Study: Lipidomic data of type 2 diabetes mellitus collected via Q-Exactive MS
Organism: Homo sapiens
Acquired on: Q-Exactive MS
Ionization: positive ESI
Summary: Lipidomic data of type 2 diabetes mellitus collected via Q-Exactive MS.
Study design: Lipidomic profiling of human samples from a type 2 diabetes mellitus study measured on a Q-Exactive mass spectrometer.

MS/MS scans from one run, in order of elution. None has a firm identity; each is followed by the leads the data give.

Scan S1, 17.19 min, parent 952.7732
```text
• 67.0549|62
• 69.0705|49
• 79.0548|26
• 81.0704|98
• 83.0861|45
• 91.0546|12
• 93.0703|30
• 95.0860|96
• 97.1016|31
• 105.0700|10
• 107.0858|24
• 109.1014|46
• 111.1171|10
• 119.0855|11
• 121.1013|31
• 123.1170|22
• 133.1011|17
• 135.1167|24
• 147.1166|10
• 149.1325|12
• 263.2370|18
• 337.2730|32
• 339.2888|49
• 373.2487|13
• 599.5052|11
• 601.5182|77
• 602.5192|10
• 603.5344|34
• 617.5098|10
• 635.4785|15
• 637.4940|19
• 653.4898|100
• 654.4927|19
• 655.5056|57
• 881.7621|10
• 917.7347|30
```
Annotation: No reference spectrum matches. Formula: undetermined. Small ions: 149.1325 C11H17+, 135.1167 C10H15+, 133.1011 C10H13+, 123.1170 C9H15+, 121.1013 C9H13+, 119.0855 C9H11+, 111.1171 C8H15+, 109.1014 C8H13+, 107.0858 C8H11+, 105.0700 C8H9+, 97.1016 C7H13+, 95.0860 C7H11+, 93.0703 C7H9+, 91.0546 C7H7+, 83.0861 C6H11+, 81.0704 C6H9+, 79.0548 C6H7+, 69.0705 C5H9+, 67.0549 C5H7+.

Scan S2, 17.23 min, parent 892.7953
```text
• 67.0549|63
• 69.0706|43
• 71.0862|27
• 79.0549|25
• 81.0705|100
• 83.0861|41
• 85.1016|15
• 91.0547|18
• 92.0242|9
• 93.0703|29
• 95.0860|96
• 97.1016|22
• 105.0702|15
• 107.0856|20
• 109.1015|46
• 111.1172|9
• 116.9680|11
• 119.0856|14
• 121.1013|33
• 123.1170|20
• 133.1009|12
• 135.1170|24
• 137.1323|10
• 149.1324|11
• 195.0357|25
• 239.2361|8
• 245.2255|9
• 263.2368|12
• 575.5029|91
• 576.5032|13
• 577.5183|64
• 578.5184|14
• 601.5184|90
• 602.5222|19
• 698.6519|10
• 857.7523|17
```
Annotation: Best ion formula, uncertain: C55H106NO7+.
Peaks: m/z 67.0549 C5H7+ | m/z 69.0706 C5H9+ | m/z 71.0862 C5H11+ | m/z 79.0549 C6H7+ | m/z 81.0705 C6H9+ | m/z 83.0861 C6H11+ | m/z 85.1016 C6H13+ | m/z 91.0547 C7H7+ | m/z 93.0703 C7H9+ | m/z 95.0860 C7H11+ | m/z 97.1016 C7H13+ | m/z 105.0702 C8H9+ | m/z 107.0856 C8H11+ | m/z 109.1015 C8H13+ | m/z 111.1172 C8H15+ | m/z 119.0856 C9H11+ | m/z 121.1013 C9H13+ | m/z 123.1170 C9H15+ | m/z 133.1009 C10H13+ | m/z 135.1170 C10H15+ | m/z 137.1323 C10H17+ | m/z 149.1324 C11H17+ | m/z 263.2368 C18H31O+ | m/z 575.5029 C37H67O4+

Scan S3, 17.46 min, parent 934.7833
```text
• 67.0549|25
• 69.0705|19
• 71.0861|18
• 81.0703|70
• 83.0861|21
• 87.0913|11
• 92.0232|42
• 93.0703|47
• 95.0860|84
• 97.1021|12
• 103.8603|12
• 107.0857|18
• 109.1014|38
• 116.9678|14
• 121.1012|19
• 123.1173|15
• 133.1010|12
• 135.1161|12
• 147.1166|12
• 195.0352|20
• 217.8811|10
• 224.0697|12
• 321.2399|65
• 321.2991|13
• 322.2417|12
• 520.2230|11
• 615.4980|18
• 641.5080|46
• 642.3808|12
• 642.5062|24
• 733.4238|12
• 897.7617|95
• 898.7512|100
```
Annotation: Best ion formula, uncertain: C60H104NO6+.
Peaks: m/z 67.0549 C5H7+ | m/z 69.0705 C5H9+ | m/z 71.0861 C5H11+ | m/z 81.0703 C6H9+ | m/z 83.0861 C6H11+ | m/z 93.0703 C7H9+ | m/z 95.0860 C7H11+ | m/z 97.1021 C7H13+ | m/z 107.0857 C8H11+ | m/z 109.1014 C8H13+ | m/z 121.1012 C9H13+ | m/z 123.1173 C9H15+ | m/z 133.1010 C10H13+ | m/z 147.1166 C11H15+ | m/z 615.4980 C39H67O5+ | m/z 897.7617 C60H99NO4+•

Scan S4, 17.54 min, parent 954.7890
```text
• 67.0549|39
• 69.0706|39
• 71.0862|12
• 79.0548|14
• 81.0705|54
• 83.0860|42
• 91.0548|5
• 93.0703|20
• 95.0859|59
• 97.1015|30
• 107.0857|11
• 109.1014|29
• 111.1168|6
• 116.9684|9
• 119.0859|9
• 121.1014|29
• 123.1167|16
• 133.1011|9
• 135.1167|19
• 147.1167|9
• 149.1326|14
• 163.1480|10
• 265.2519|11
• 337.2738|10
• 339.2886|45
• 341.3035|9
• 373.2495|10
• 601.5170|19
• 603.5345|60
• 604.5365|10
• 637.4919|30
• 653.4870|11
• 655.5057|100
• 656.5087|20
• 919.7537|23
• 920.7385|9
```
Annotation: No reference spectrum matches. Formula: undetermined. Neutral losses: H2O + NH3 to 919.7537. Small ions: 163.1480 C12H19+, 149.1326 C11H17+, 147.1167 C11H15+, 135.1167 C10H15+, 133.1011 C10H13+, 123.1167 C9H15+, 121.1014 C9H13+, 119.0859 C9H11+, 111.1168 C8H15+, 109.1014 C8H13+, 107.0857 C8H11+, 97.1015 C7H13+, 95.0859 C7H11+, 93.0703 C7H9+, 91.0548 C7H7+, 83.0860 C6H11+, 81.0705 C6H9+, 79.0548 C6H7+, 71.0862 C5H11+, 69.0706 C5H9+, 67.0549 C5H7+.

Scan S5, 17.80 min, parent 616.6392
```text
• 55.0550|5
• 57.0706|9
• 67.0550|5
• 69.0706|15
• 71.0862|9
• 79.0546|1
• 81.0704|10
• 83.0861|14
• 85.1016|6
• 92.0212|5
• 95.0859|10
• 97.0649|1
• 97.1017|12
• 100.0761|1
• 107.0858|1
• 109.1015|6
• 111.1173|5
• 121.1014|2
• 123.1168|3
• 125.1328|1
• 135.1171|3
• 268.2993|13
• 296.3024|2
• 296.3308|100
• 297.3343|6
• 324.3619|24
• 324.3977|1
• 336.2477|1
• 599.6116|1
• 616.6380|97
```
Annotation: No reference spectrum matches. Formula: undetermined. Small ions: 111.1173 C8H15+, 109.1015 C8H13+, 97.1017 C7H13+, 95.0859 C7H11+, 85.1016 C6H13+, 83.0861 C6H11+, 81.0704 C6H9+, 71.0862 C5H11+, 69.0706 C5H9+.

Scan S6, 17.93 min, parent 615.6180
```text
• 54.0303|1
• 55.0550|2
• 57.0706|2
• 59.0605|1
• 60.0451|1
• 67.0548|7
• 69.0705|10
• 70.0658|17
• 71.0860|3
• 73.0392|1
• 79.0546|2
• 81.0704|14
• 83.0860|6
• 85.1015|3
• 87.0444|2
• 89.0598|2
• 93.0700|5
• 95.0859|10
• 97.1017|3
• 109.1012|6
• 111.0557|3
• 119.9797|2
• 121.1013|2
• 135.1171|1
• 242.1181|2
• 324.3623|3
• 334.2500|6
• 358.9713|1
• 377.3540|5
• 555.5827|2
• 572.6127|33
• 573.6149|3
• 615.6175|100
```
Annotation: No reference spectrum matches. Tentative formulas, best first: C41H79N2O+ (86% of fragment height). Neutral losses: HNCO to 572.6127. Small ions: 121.1013 C9H13+, 111.0557 C5H7N2O+, 109.1012 C8H13+, 97.1017 C7H13+, 95.0859 C7H11+, 93.0700 C7H9+, 87.0444 C4H7O2+, 85.1015 C6H13+, 83.0860 C6H11+, 81.0704 C6H9+, 79.0546 C6H7+, 71.0860 C5H11+, 70.0658 C4H8N+, 69.0705 C5H9+, 67.0548 C5H7+. Often a marker: 70.0658 (proline immonium); isomers are possible.

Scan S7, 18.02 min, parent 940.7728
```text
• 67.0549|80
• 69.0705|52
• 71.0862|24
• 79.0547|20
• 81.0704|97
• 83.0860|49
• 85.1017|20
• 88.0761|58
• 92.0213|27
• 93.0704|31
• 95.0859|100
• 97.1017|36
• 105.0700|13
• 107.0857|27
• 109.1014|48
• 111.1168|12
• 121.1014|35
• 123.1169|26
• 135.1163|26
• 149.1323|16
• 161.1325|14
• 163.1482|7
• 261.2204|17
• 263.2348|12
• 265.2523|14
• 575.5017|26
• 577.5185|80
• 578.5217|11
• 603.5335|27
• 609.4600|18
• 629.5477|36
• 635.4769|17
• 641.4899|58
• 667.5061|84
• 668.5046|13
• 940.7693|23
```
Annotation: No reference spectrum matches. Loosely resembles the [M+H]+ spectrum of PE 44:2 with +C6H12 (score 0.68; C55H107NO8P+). Formula: undetermined. Small ions: 163.1482 C12H19+, 161.1325 C12H17+, 149.1323 C11H17+, 123.1169 C9H15+, 121.1014 C9H13+, 111.1168 C8H15+, 109.1014 C8H13+, 107.0857 C8H11+, 105.0700 C8H9+, 97.1017 C7H13+, 95.0859 C7H11+, 93.0704 C7H9+, 88.0761 C4H10NO+, 85.1017 C6H13+, 83.0860 C6H11+, 81.0704 C6H9+, 79.0547 C6H7+, 71.0862 C5H11+, 69.0705 C5H9+, 67.0549 C5H7+.

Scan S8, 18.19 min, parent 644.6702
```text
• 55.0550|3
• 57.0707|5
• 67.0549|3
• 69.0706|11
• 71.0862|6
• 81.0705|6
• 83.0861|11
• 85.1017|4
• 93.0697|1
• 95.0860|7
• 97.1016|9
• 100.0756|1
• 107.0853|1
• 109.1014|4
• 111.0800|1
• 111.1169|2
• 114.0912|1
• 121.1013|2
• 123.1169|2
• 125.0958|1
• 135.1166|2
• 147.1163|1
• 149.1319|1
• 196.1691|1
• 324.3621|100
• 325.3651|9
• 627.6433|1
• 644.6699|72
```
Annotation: Best ion formula, uncertain: C44H86NO+.

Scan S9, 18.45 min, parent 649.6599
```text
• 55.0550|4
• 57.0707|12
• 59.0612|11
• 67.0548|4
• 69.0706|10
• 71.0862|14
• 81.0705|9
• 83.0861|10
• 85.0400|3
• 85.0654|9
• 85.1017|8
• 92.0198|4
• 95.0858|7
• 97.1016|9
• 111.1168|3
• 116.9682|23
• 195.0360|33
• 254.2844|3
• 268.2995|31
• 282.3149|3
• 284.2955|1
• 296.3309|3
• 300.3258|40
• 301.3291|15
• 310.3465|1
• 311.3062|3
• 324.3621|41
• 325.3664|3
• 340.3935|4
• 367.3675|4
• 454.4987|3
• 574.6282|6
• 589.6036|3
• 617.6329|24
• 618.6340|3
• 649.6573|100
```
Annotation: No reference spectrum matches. Formula: undetermined. Neutral losses: C2H5NO2 to 574.6282. Small ions: 111.1168 C8H15+, 97.1016 C7H13+, 95.0858 C7H11+, 85.1017 C6H13+, 85.0654 C5H9O+, 85.0400 C3H5N2O+, 83.0861 C6H11+, 81.0705 C6H9+, 71.0862 C5H11+, 69.0706 C5H9+, 67.0548 C5H7+.

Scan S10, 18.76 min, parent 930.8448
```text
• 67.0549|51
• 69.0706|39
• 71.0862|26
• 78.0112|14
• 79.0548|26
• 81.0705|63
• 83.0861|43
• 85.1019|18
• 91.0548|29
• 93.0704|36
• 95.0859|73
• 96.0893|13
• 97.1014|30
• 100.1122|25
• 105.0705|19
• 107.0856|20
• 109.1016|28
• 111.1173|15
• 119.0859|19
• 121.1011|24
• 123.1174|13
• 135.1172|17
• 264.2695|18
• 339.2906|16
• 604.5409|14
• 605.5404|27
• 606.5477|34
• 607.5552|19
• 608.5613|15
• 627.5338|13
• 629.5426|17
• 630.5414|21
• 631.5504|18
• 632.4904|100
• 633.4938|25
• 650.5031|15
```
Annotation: Composition C59H112NO6+; not identified further. Class: Glycerolipids.
Peaks: m/z 67.0549 C5H7+ | m/z 69.0706 C5H9+ | m/z 71.0862 C5H11+ | m/z 79.0548 C6H7+ | m/z 81.0705 C6H9+ | m/z 83.0861 C6H11+ | m/z 85.1019 C6H13+ | m/z 91.0548 C7H7+ | m/z 93.0704 C7H9+ | m/z 95.0859 C7H11+ | m/z 97.1014 C7H13+ | m/z 105.0705 C8H9+ | m/z 107.0856 C8H11+ | m/z 109.1016 C8H13+ | m/z 111.1173 C8H15+ | m/z 119.0859 C9H11+ | m/z 121.1011 C9H13+ | m/z 123.1174 C9H15+ | m/z 135.1172 C10H15+ | m/z 264.2695 C18H34N+ | m/z 339.2906 C21H39O3+ | m/z 605.5404 C38H71NO4+• | m/z 606.5477 C38H72NO4+ | m/z 608.5613 C38H74NO4+

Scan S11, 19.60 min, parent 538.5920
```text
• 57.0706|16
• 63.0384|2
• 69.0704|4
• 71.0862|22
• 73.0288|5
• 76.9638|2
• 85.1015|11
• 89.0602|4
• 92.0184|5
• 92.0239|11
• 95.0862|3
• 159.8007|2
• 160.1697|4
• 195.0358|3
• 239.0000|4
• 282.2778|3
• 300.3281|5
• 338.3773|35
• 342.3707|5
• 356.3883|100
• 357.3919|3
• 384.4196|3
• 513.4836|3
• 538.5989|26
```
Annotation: Best ion formula, uncertain: C36H76NO+.

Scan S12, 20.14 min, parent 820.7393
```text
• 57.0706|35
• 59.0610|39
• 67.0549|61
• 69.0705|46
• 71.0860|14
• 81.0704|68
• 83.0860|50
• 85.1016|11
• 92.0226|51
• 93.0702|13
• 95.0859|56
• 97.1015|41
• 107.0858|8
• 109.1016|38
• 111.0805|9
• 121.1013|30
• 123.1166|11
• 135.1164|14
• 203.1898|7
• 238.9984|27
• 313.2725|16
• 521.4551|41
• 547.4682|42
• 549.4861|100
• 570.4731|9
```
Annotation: Composition C51H98NO6+; not identified further. Class: Glycerolipids.
Peaks: m/z 57.0706 C4H9+ | m/z 67.0549 C5H7+ | m/z 69.0705 C5H9+ | m/z 71.0860 C5H11+ | m/z 81.0704 C6H9+ | m/z 83.0860 C6H11+ | m/z 85.1016 C6H13+ | m/z 93.0702 C7H9+ | m/z 95.0859 C7H11+ | m/z 97.1015 C7H13+ | m/z 107.0858 C8H11+ | m/z 109.1016 C8H13+ | m/z 111.0805 C7H11O+ | m/z 121.1013 C9H13+ | m/z 123.1166 C9H15+ | m/z 135.1164 C10H15+ | m/z 570.4731 C33H64NO6+

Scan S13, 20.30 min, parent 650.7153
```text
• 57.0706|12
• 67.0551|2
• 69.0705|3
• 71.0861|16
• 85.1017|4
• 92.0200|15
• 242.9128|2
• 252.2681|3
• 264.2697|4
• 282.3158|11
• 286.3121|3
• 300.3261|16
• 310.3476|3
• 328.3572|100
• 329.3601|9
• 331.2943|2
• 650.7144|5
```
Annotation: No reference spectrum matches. Tentative formulas, best first: C44H92NO+ (65% of fragment height). Small ions: 71.0861 C5H11+.

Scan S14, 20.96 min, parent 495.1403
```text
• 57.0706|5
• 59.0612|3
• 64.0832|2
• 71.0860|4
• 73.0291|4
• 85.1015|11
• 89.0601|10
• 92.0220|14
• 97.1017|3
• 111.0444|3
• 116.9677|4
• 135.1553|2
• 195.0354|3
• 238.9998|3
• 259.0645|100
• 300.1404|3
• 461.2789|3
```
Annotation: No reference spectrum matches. Tentative formulas, best first: C20H28N2NaO9S+ (75% of fragment height). Small ions: 89.0601 C4H9O2+, 85.1015 C6H13+.

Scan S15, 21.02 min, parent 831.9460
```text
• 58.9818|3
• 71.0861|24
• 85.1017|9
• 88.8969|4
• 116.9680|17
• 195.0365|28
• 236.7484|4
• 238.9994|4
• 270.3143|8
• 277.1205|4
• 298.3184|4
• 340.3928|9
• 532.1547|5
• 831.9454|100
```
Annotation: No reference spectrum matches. Formula: undetermined. Small ions: 85.1017 C6H13+, 71.0861 C5H11+.

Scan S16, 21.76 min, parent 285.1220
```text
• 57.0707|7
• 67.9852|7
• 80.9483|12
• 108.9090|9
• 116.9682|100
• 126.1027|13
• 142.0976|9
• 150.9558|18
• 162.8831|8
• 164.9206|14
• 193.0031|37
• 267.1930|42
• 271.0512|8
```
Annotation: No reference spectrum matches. Formula: undetermined. Small ions: 142.0976 C6H12N3O+, 126.1027 C6H12N3+.

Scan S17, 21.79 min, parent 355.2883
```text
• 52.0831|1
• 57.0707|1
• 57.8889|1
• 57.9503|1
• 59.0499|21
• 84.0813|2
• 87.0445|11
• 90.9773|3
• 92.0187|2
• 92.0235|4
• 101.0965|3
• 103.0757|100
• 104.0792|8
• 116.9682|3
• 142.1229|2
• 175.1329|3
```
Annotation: Best ion formula, uncertain: C17H40NO6+. What was isolated is the M+1 isotope of that ion.

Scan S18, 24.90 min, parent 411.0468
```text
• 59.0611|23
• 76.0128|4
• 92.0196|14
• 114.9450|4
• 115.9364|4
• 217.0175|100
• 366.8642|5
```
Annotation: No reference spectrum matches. Tentative formulas, best first: C18H21BrClN2O2+ (37% of fragment height).
